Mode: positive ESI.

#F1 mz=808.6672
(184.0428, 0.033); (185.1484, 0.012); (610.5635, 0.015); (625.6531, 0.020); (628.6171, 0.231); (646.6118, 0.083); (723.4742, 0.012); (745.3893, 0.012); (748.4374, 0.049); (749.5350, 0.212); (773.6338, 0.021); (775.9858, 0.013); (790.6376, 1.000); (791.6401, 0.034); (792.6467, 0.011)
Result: Tentative composition C48H90NO8+. A better scan would help confirm this. Elutes at 1347 s.

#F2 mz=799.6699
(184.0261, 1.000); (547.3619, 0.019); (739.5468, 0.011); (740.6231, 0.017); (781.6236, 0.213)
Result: Tentative composition C46H92N2O6P+. A better scan would help confirm this. Elutes at 1353 s.

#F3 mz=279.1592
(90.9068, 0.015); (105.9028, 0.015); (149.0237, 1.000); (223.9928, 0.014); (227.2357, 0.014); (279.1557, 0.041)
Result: C16H23O4+; most likely C16H22O4 as [M+H]+. No structure assigned. Class: Benzene and substituted derivatives. (p = 0.81). Elutes at 1354 s.
Fragment ions: 149.0237 = C8H5O3+
Chance of each structure for C16H22O4 [M+H]+: Dibutyl phthalate, CCCCOC(=O)c1ccccc1C(=O)OCCCC 0.30; Octyl hydrogen phthalate, CCCCCCCCOC(=O)c1ccccc1C(=O)O 0.07; Diisobutyl phthalate, CC(C)COC(=O)c1ccccc1C(=O)OCC(C)C 0.06; not listed 0.57

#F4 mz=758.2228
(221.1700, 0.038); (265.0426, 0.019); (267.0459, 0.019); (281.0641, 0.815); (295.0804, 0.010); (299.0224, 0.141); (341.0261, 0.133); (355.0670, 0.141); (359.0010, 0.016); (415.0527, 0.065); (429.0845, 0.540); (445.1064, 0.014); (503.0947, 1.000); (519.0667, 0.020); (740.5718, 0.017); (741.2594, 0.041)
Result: Likely siloxane background ion. A better scan would help confirm this. (p = 0.93). Elutes at 1358 s.

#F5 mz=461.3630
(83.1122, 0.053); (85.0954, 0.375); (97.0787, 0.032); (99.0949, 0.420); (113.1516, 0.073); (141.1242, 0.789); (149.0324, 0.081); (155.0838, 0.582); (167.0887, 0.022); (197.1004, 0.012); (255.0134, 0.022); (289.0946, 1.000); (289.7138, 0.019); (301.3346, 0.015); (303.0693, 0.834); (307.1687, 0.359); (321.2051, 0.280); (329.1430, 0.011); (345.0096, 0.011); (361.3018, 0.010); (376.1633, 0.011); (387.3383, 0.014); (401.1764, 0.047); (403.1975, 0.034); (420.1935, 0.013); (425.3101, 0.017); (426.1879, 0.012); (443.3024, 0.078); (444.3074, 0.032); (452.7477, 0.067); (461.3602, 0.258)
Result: Ion formula C29H49O4+; adduct and structure open. A better scan would help confirm this. Much of the strong signal is not assigned to this ion. Elutes at 1360 s.

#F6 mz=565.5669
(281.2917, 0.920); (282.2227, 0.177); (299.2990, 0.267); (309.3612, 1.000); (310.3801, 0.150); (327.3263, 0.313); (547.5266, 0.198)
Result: Tentative composition C36H73N2O2+. Much of the strong signal is not assigned to this ion. Elutes at 1362 s.

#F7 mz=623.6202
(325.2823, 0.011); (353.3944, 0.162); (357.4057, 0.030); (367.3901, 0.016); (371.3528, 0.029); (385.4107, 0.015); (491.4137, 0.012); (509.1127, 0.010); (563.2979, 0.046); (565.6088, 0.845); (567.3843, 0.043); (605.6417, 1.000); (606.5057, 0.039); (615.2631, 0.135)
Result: Likely inorganic or metal-containing ion. A better scan would help confirm this. (p = 0.78). Elutes at 1363 s.

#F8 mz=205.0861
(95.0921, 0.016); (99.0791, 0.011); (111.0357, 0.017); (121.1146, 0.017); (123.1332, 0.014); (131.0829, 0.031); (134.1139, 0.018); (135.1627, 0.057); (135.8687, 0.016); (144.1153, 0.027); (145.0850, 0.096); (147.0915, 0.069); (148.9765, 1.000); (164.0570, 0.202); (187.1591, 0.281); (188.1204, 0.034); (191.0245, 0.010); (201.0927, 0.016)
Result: Tentative composition C12H13O3+. A better scan would help confirm this. Much of the strong signal is not assigned to this ion. Elutes at 1378 s.

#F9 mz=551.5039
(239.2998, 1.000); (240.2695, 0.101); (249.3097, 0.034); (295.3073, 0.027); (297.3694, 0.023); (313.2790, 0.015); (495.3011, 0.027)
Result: Ion formula C35H67O4+; adduct and structure open. A better scan would help confirm this. Elutes at 1382 s.

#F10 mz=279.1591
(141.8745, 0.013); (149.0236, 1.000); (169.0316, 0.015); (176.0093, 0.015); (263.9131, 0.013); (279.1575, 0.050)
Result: C16H23O4+; most likely C16H22O4 as [M+H]+. No structure assigned. (p = 0.81). Elutes at 1386 s.
Fragment ions: 149.0236 = C8H5O3+; 279.1575 = C16H23O4+ (precursor)
Chance of each structure for C16H22O4 [M+H]+: Dibutyl phthalate, CCCCOC(=O)c1ccccc1C(=O)OCCCC 0.30; Octyl hydrogen phthalate, CCCCCCCCOC(=O)c1ccccc1C(=O)O 0.07; Diisobutyl phthalate, CC(C)COC(=O)c1ccccc1C(=O)OCC(C)C 0.06; not listed 0.57

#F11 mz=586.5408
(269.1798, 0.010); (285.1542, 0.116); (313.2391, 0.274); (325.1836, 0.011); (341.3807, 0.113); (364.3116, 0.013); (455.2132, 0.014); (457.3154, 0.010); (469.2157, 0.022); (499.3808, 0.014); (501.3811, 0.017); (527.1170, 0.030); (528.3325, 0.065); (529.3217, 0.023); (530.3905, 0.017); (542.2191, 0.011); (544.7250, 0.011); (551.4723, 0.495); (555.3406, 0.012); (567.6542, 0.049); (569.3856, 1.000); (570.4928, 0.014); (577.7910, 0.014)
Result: Tentative composition C35H72NO5+. A better scan would help confirm this. Much of the strong signal is not assigned to this ion. Elutes at 1388 s.

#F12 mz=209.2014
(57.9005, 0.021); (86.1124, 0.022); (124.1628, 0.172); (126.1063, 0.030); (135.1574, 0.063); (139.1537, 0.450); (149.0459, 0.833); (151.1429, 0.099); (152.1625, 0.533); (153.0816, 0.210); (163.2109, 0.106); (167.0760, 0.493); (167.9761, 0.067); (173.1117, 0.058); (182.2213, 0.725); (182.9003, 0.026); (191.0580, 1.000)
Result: Ion formula C13H25N2+; adduct and structure open. A better scan would help confirm this. Elutes at 1391 s.

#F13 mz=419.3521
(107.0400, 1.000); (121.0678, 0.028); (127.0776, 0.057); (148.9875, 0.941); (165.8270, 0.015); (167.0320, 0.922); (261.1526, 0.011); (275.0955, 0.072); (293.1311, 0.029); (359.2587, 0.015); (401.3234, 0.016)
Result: Tentative composition C27H47O3+. A better scan would help confirm this. Much of the strong signal is not assigned to this ion. Elutes at 1396 s.

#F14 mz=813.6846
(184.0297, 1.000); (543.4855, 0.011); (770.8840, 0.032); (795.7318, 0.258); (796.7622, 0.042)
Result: Likely the lipid SM 42:2;O2 (C47H93N2O6P, [M+H]+). A better scan would help confirm this. (p = 0.83). Elutes at 1401 s.
Fragment ions: 184.0297 = C8H9O3P+•

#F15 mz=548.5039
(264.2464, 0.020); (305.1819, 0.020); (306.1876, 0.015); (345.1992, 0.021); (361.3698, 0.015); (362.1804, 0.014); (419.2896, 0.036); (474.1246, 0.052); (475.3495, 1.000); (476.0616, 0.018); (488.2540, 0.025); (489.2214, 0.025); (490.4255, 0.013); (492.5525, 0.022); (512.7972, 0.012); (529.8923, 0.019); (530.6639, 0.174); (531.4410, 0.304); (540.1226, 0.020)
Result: Ion formula C35H66NO3+; adduct and structure open. A better scan would help confirm this. Much of the strong signal is not assigned to this ion. Elutes at 1405 s.

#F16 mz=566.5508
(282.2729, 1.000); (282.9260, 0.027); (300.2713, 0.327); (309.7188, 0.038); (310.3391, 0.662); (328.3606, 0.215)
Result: Tentative composition C36H72NO3+. Much of the strong signal is not assigned to this ion. Elutes at 1407 s.

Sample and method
Mass spectrometer: LTQ Velos ETD
Sample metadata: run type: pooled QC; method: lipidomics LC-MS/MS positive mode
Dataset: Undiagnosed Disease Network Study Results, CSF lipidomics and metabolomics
